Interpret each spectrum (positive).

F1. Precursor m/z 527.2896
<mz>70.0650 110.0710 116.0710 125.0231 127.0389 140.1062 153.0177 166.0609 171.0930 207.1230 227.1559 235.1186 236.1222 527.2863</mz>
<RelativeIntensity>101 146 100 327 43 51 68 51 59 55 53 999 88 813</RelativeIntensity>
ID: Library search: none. Formula: undetermined. Fragments with one fitting formula: 125.0231 C6H5O3+, 116.0710 C5H10NO2+, 110.0710 C5H8N3+, 70.0650 C4H8N+. Elutes at 399 s.

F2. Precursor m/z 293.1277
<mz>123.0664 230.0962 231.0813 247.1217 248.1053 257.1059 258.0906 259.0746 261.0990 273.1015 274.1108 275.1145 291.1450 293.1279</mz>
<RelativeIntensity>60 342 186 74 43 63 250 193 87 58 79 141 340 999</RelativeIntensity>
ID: Likely formula C18H16N2O2 ([M+H]+, ion C18H17N2O2+). Elutes at 338 s.

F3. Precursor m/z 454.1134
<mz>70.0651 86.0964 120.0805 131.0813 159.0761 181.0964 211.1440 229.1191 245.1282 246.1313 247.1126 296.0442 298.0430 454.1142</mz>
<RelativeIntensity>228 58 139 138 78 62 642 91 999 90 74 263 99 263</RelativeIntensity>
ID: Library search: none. Tentative formulas, best first: C21H22ClN3NaO5+ (100% of fragment height). Fragments with one fitting formula: 159.0761 C6H11N2O3+, 131.0813 C5H11N2O2+, 120.0805 C8H10N+, 86.0964 C5H12N+, 70.0651 C4H8N+. Commonly read as 70.0651 (proline immonium), though other structures fit. Elutes at 235 s.

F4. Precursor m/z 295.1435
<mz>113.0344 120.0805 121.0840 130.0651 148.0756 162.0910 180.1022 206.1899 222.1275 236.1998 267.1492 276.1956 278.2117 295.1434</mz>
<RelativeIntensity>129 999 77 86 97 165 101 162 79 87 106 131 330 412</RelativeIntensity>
<label>"C4H5N2O2+ (C14H14 lost)" "C8H10N+ (C10H9NO2 lost)" "" "C9H8N+ (C9H11NO2 lost)" "C9H10NO+ (C9H9NO lost)" "C10H12NO+ (C8H7NO lost)" "C10H14NO2+ (C8H5N lost)" "" "C16H16N+ (C2H3NO2 lost)" "" "C17H19N2O+ (CO lost)" "" "" "C18H19N2O2+ (precursor)"</label>
ID: Likely formula C18H18N2O2 ([M+H]+, ion C18H19N2O2+). (p = 0.80). Elutes at 394 s.

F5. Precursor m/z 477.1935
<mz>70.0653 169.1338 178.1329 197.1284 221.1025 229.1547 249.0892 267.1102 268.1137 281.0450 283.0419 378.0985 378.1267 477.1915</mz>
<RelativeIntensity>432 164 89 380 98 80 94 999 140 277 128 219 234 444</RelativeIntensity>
<label>"C4H8N+" "C9H17N2O+" "C10H16N3+" "C10H17N2O2+" "" "C11H21N2O3+" "" "C14H16N2NaO2+" "" "" "C10H12NaO8+ (C10H18N4 lost)" "" "C15H21N3NaO7+ (C5H9NO lost)" "C20H30N4NaO8+ (precursor)"</label>
ID: Likely formula C20H30N4O8 ([M+Na]+, ion C20H30N4NaO8+). Another ion of the same compound would help confirm this. (p = 0.84). Elutes at 233 s.

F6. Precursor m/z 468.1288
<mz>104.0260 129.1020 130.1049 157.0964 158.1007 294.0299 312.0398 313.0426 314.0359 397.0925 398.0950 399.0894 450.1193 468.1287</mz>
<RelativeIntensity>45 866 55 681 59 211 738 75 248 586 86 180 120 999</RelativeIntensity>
<label>"C4H7ClN+" "C6H13N2O+" "" "C7H13N2O2+" "" "C11H14Cl2NO4+ (C7H14N2O3 lost)" "C11H16Cl2NO5+ (C7H12N2O2 lost)" "" "" "C15H23Cl2N2O6+ (C3H5NO lost)" "" "" "C18H26Cl2N3O6+ (H2O lost)" "C18H28Cl2N3O7+ (precursor)"</label>
ID: Likely formula C18H27Cl2N3O7 ([M+H]+, ion C18H28Cl2N3O7+). (p = 0.88). Elutes at 209 s.

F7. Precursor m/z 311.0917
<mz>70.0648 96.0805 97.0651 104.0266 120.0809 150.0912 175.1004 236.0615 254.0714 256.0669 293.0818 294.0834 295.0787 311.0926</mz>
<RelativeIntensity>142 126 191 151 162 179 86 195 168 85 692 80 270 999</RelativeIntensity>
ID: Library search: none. Formula: undetermined. Losses from the precursor: H2O to 293.0818. Fragments with one fitting formula: 150.0912 C9H12NO+, 120.0809 C8H10N+, 97.0651 C6H9O+, 96.0805 C6H10N+, 70.0648 C4H8N+. Commonly read as 120.0809 (phenylalanine immonium), 70.0648 (proline immonium), though other structures fit. Elutes at 132 s.

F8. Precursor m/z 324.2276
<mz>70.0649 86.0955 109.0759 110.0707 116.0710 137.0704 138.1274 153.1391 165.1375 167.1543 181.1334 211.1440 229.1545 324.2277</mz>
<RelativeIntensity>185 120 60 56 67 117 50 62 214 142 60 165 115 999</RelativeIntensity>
<label>"C4H8N+" "C5H12N+" "C6H9N2+" "C5H8N3+" "C5H10NO2+" "C7H9N2O+ (C10H21NO2 lost)" "C9H16N+ (C8H14N2O3 lost)" "C9H17N2+ (C8H13NO3 lost)" "" "C10H19N2+ (C7H11NO3 lost)" "C10H17N2O+ (C7H13NO2 lost)" "C11H19N2O2+ (C6H11NO lost)" "C11H21N2O3+ (C6H9N lost)" "C17H30N3O3+ (precursor)"</label>
ID: Ion formula C17H30N3O3+; adduct and structure open. (p = 0.96). Elutes at 253 s.

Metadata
Organism or sample type: Burkholderia
Acquired on: impact
Sample: extract: solid-phase extraction; medium: LB; strain: Burkholderia multivorans CF-1; time: 48 h
Data set: Burkholderia trimethoprim LB
